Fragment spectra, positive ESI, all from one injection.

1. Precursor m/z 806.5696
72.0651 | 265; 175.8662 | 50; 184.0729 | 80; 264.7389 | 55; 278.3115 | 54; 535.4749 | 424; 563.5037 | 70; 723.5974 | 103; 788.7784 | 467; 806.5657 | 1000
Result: Tentative composition C46H81NO8P+. tR 1343 s.

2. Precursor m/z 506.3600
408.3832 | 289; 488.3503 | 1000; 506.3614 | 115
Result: Likely formula C26H52NO6P ([M+H]+, ion C26H53NO6P+). tR 1327 s.
Annotated peaks: m/z 408.3832 C26H50NO2+ (H3PO4 lost); m/z 488.3503 C26H51NO5P+ (H2O lost); m/z 506.3614 C26H53NO6P+ (precursor)

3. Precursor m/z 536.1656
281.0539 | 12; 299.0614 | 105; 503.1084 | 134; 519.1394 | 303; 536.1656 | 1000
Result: Likely siloxane background ion. A better scan would help confirm this. tR 1322 s.

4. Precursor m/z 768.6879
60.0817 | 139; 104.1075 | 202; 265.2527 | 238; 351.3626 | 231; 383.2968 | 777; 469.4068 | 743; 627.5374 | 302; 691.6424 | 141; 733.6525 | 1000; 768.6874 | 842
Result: Mass differences fit H2O + NH3 to 733.6525. Fragments with one fitting formula: 104.1075 C5H14NO+, 60.0817 C3H10N+. Often a marker: 104.1075 (choline); isomers are possible. No confident formula. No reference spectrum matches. tR 1317 s.

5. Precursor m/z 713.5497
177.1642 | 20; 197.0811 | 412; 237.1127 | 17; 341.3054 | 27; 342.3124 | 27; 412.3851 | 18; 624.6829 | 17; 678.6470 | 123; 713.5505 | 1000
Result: Candidate ion formulas, none certain: C41H78O7P+, score 0.17. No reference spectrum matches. tR 1328 s.

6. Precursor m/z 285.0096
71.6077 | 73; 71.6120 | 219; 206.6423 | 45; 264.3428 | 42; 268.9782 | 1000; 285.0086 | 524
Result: Likely inorganic or metal-containing ion. A better scan would help confirm this. tR 1330 s.

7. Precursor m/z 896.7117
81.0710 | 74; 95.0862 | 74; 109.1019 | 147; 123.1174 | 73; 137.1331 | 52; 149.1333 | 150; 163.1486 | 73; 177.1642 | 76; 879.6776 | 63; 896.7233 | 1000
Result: Fragments with one fitting formula: 163.1486 C12H19+, 149.1333 C11H17+, 137.1331 C10H17+, 123.1174 C9H15+, 109.1019 C8H13+, 95.0862 C7H11+, 81.0710 C6H9+. No confident formula. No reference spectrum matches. tR 1316 s.

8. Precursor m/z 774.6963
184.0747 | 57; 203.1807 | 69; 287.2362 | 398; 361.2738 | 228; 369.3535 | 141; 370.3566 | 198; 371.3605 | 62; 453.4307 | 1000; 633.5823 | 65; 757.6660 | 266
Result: Tentative composition C49H92NO5+. tR 1319 s.
Annotated peaks: m/z 184.0747 C12H10NO+; m/z 203.1807 C15H23+; m/z 287.2362 C20H31O+; m/z 361.2738 C23H37O3+; m/z 369.3535 C27H45+; m/z 453.4307 C29H57O3+; m/z 633.5823 C41H77O4+; m/z 757.6660 C49H89O5+ (NH3 lost)

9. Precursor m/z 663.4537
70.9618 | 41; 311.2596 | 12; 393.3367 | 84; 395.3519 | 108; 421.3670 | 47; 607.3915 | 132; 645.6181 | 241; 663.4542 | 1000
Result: Ion formula C42H64O4P+; adduct and structure open. A better scan would help confirm this. tR 1293 s.

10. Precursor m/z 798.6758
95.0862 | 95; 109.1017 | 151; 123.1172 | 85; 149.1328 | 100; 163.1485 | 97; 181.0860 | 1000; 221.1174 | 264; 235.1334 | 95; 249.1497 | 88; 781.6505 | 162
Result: Mass differences fit NH3 to 781.6505. Fragments with one fitting formula: 163.1485 C12H19+, 149.1328 C11H17+, 123.1172 C9H15+, 109.1017 C8H13+, 95.0862 C7H11+. No confident formula. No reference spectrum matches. tR 1309 s.

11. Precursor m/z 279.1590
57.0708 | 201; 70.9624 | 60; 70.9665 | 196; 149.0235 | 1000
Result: [M+H]+ of C16H22O4; a weak lead is Dibutyl phthalate, CCCCOC(=O)c1ccccc1C(=O)OCCCC or something close to it. tR 1334 s.
Annotated peaks: m/z 57.0708 C4H9+; m/z 149.0235 C8H5O3+
Possible structures for C16H22O4 [M+H]+ (probability): 0.54 Dibutyl phthalate, CCCCOC(=O)c1ccccc1C(=O)OCCCC; 0.11 Diisobutyl phthalate, CC(C)COC(=O)c1ccccc1C(=O)OCC(C)C; 0.35 none of these

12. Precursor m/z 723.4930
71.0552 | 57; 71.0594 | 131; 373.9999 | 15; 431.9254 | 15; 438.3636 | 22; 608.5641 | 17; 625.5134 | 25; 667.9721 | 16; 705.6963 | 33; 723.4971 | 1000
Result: Ion formula C39H73NaO8P+; adduct and structure open. A better scan would help confirm this. tR 1311 s.

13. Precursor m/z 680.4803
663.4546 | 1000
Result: [M+NH4]+ of C42H63O4P; best candidate, uncertain: Tris(2,4-di-tert-butylphenyl)phosphate, CC(C)(C)c1ccc(OP(=O)(Oc2ccc(C(C)(C)C)cc2C(C)(C)C)Oc2ccc(C(C)(C)C)cc2C(C)(C)C)c(C(C)(C)C)c1. A better scan would help confirm this. tR 1308 s.
Annotated peaks: m/z 663.4546 C42H64O4P+ (NH3 lost)
Possible structures for C42H63O4P [M+NH4]+ (probability): 0.68 Tris(2,4-di-tert-butylphenyl)phosphate, CC(C)(C)c1ccc(OP(=O)(Oc2ccc(C(C)(C)C)cc2C(C)(C)C)Oc2ccc(C(C)(C)C)cc2C(C)(C)C)c(C(C)(C)C)c1; 0.32 none of these

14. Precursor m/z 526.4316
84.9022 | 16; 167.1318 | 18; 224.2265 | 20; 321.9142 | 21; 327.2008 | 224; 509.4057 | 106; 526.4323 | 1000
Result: Likely formula C27H56O8 ([M+NH4]+, ion C27H60NO8+). A better scan would help confirm this. tR 1329 s.
Annotated peaks: m/z 327.2008 C14H31O8+; m/z 509.4057 C27H57O8+ (NH3 lost); m/z 526.4323 C27H60NO8+ (precursor)

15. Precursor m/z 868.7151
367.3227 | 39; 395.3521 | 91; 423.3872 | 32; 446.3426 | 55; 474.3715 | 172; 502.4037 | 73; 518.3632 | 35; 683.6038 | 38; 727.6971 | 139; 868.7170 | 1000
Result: Likely formula C51H98NO7P ([M+H]+, ion C51H99NO7P+). Class: Glycerophospholipids. tR 1301 s.
Annotated peaks: m/z 367.3227 C23H43O3+; m/z 395.3521 C25H47O3+; m/z 502.4037 C28H57NO4P+; m/z 518.3632 C27H53NO6P+; m/z 727.6971 C49H91O3+; m/z 868.7170 C51H99NO7P+ (precursor)

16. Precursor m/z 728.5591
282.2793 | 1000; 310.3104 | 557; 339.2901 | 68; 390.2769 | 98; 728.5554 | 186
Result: Likely the lipid PE O-36:3 (C41H78NO7P, [M+H]+). tR 1306 s.
Annotated peaks: m/z 282.2793 C18H36NO+; m/z 310.3104 C20H40NO+; m/z 339.2901 C21H39O3+; m/z 728.5554 C41H79NO7P+ (precursor)

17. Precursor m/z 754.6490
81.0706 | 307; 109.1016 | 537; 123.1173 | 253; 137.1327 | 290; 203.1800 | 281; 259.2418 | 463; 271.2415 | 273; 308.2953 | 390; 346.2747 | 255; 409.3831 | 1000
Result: Tentative composition C52H84NO2+. Class: Prenol lipids. tR 1308 s.
Annotated peaks: m/z 81.0706 C6H9+; m/z 109.1016 C8H13+; m/z 123.1173 C9H15+; m/z 137.1327 C10H17+; m/z 203.1800 C15H23+; m/z 259.2418 C19H31+; m/z 271.2415 C20H31+; m/z 308.2953 C20H38NO+; m/z 346.2747 C22H36NO2+; m/z 409.3831 C30H49+

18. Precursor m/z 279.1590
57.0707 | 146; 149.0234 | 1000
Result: Likely formula C16H22O4 ([M+H]+, ion C16H23O4+). tR 1279 s.
Annotated peaks: m/z 57.0707 C4H9+; m/z 149.0234 C8H5O3+
Possible structures for C16H22O4 [M+H]+ (probability): 0.30 Dibutyl phthalate, CCCCOC(=O)c1ccccc1C(=O)OCCCC; 0.15 Diisobutyl phthalate, CC(C)COC(=O)c1ccccc1C(=O)OCC(C)C; 0.55 none of these

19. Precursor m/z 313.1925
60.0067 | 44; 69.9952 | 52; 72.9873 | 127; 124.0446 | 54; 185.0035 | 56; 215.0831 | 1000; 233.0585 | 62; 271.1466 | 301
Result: Tentative composition C17H30O3P+. A better scan would help confirm this. tR 1334 s.
Annotated peaks: m/z 215.0831 C10H16O3P+ (C7H14 lost); m/z 271.1466 C14H24O3P+ (C3H6 lost)

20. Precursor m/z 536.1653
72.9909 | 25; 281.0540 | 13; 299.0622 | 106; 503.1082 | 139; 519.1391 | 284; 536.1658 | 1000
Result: Likely siloxane background ion. A better scan would help confirm this. tR 1345 s.

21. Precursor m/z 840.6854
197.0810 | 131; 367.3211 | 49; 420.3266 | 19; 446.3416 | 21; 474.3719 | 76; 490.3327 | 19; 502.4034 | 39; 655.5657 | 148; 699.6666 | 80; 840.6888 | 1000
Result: Mass differences fit C2H8NO4P to 699.6666. No confident formula. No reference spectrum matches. tR 1278 s.

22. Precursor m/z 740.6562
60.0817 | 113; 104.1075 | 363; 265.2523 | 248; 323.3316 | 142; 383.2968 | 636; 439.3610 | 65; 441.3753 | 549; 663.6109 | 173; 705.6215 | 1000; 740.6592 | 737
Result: Mass differences fit H2O + NH3 to 705.6215. Fragments with one fitting formula: 104.1075 C5H14NO+, 60.0817 C3H10N+. Often a marker: 104.1075 (choline); isomers are possible. Candidate ion formulas, none certain: C48H86NO4+, score 0.50. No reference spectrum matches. tR 1289 s.

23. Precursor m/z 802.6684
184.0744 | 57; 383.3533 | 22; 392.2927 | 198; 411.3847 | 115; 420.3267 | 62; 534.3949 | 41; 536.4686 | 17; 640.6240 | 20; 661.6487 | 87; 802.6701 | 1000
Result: Tentative composition C46H93NO7P+. tR 1289 s.
Annotated peaks: m/z 383.3533 C24H47O3+; m/z 411.3847 C26H51O3+; m/z 534.3949 C28H57NO6P+; m/z 536.4686 C33H62NO4+; m/z 640.6240 C40H82NO4+; m/z 661.6487 C44H85O3+; m/z 802.6701 C46H93NO7P+ (precursor)

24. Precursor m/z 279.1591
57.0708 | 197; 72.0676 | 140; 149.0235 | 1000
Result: Likely formula C16H22O4 ([M+H]+, ion C16H23O4+). tR 1312 s.
Annotated peaks: m/z 57.0708 C4H9+; m/z 149.0235 C8H5O3+
Possible structures for C16H22O4 [M+H]+ (probability): 0.30 Dibutyl phthalate, CCCCOC(=O)c1ccccc1C(=O)OCCCC; 0.07 Diisobutyl phthalate, CC(C)COC(=O)c1ccccc1C(=O)OCC(C)C; 0.63 none of these

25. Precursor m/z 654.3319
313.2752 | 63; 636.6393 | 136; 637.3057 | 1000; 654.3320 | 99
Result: [M+NH4]+ of C33H50O8P2; best candidate, uncertain: CC(C)(C)c1ccc(OP2(=O)OCC3(CO2)COP(=O)(Oc2ccc(C(C)(C)C)cc2C(C)(C)C)OC3)c(C(C)(C)C)c1. A better scan would help confirm this. tR 1334 s.
Annotated peaks: m/z 313.2752 C19H37O3+; m/z 637.3057 C33H51O8P2+ (NH3 lost); m/z 654.3320 C33H54NO8P2+ (precursor)
Possible structures for C33H50O8P2 [M+NH4]+ (probability): 0.58 CC(C)(C)c1ccc(OP2(=O)OCC3(CO2)COP(=O)(Oc2ccc(C(C)(C)C)cc2C(C)(C)C)OC3)c(C(C)(C)C)c1; 0.42 none of these

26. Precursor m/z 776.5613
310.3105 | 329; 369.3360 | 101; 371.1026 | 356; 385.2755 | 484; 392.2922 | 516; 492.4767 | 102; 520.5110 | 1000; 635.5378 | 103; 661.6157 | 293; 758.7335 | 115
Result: Likely formula C45H78NO7P ([M+H]+, ion C45H79NO7P+). tR 1332 s.
Annotated peaks: m/z 310.3105 C20H40NO+; m/z 369.3360 C23H45O3+; m/z 371.1026 C20H20O5P+; m/z 492.4767 C32H62NO2+; m/z 520.5110 C34H66NO2+

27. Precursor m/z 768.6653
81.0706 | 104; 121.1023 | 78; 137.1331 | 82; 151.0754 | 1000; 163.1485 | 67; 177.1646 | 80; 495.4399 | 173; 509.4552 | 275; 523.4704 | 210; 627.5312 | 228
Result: Tentative composition C53H86NO2+. tR 1342 s.
Annotated peaks: m/z 81.0706 C6H9+; m/z 121.1023 C9H13+; m/z 137.1331 C10H17+; m/z 151.0754 C9H11O2+; m/z 163.1485 C12H19+; m/z 177.1646 C13H21+

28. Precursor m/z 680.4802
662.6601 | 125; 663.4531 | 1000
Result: Tentative composition C42H67NO4P+. This ion alone may not settle the call. tR 1334 s.
Annotated peaks: m/z 663.4531 C42H64O4P+ (NH3 lost)

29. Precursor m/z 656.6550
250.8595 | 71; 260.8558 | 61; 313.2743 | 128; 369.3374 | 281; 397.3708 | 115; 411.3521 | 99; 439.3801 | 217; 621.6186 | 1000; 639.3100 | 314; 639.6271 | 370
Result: Likely formula C41H82O4 ([M+NH4]+, ion C41H86NO4+). A better scan would help confirm this. tR 1317 s.
Annotated peaks: m/z 313.2743 C19H37O3+; m/z 621.6186 C41H81O3+ (H2O + NH3 lost); m/z 639.6271 C41H83O4+ (NH3 lost)

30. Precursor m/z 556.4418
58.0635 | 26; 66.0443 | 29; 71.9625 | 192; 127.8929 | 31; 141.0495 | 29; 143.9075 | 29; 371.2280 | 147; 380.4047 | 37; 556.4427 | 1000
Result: Ion formula C28H62NO9+; adduct and structure open. A better scan would help confirm this. tR 1331 s.

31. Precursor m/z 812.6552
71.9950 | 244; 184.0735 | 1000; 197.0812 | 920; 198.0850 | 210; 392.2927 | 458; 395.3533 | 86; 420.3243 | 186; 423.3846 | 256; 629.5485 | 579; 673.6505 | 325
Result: Tentative composition C47H91NO7P+. tR 1290 s.
Annotated peaks: m/z 184.0735 C5H15NO4P+; m/z 197.0812 C10H13O4+; m/z 395.3533 C25H47O3+; m/z 423.3846 C27H51O3+; m/z 629.5485 C41H73O4+; m/z 673.6505 C45H85O3+

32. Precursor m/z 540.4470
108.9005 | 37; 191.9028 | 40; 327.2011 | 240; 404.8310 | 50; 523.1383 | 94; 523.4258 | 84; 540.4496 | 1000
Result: [M+NH4]+ of C28H58O8; a weak lead is CCCCCCCCCCCCCCOCCOCCOCCOCCOCCOCCOCCO or something close to it. A better scan would help confirm this. tR 1344 s.
Annotated peaks: m/z 327.2011 C14H31O8+; m/z 523.4258 C28H59O8+ (NH3 lost); m/z 540.4496 C28H62NO8+ (precursor)
Possible structures for C28H58O8 [M+NH4]+ (probability): 0.56 CCCCCCCCCCCCCCOCCOCCOCCOCCOCCOCCOCCO; 0.44 none of these

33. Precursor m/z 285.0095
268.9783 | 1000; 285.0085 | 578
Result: Likely inorganic or metal-containing ion. A better scan would help confirm this. tR 1296 s.

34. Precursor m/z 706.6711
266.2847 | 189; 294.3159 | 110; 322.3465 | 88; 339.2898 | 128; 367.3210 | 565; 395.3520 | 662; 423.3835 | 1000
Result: Tentative composition C45H88NO4+. tR 1311 s.
Annotated peaks: m/z 266.2847 C18H36N+; m/z 294.3159 C20H40N+; m/z 322.3465 C22H44N+; m/z 339.2898 C21H39O3+; m/z 367.3210 C23H43O3+; m/z 395.3520 C25H47O3+; m/z 423.3835 C27H51O3+

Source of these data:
Sample origin: Mus musculus
Instrument: Q Exactive
Study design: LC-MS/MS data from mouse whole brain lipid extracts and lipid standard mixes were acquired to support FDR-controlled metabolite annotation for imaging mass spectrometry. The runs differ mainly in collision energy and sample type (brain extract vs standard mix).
Sample: material: whole brain; extract: chloroform lipid extract, 3x diluted; genotype: wild type
Title: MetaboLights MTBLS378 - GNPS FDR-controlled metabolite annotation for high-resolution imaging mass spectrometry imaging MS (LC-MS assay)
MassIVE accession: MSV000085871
